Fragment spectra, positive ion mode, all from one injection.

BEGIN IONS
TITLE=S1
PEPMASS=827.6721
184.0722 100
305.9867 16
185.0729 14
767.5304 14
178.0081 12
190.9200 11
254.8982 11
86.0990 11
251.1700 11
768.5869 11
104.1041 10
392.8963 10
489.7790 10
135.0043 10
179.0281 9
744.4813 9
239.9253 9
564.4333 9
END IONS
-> Tentative composition C48H93NO7P+. The selected precursor is its M+1 isotope peak. Retention time: 2.8 min.

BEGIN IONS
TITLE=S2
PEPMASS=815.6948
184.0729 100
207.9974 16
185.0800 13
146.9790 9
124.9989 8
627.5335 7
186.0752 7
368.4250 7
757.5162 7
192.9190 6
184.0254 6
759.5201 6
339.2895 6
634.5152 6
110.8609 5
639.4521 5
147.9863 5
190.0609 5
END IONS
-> Ion C47H96N2O6P+, likely [M+H]+ of C47H95N2O6P; structure open. Retention time: 2.5 min.
Peaks: 634.5152 C35H73NO6P+ (loss of C12H23N) | 368.4250 C25H54N+ | 339.2895 C21H39O3+ | 184.0729 C5H15NO4P+

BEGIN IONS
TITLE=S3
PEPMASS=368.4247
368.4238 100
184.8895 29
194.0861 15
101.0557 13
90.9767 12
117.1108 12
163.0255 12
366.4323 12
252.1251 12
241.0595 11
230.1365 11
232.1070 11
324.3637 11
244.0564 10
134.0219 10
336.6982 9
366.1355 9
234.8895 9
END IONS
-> Tentative composition C25H54N+. Much of the strong signal is not assigned to this ion. Retention time: 3.8 min.

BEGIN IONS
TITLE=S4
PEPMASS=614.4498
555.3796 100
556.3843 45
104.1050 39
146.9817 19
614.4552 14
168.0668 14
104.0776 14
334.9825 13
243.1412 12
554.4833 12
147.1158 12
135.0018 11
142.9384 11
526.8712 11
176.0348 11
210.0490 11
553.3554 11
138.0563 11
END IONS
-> Tentatively the lipid LPC O-24:1 (C32H66NO6P, [M+Na]+). Retention time: 1.7 min.
Peaks: 614.4552 C32H66NNaO6P+ (precursor) | 555.3796 C29H57NaO6P+ (loss of C3H9N) | 210.0490 C4H14NNaO5P+ | 147.1158 C11H15+ | 146.9817 C2H5NaO4P+

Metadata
Acquired on: maXis
Run type: blank
Method: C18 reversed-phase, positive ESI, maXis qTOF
Dataset: Cross Sectional CF Sputum Samples
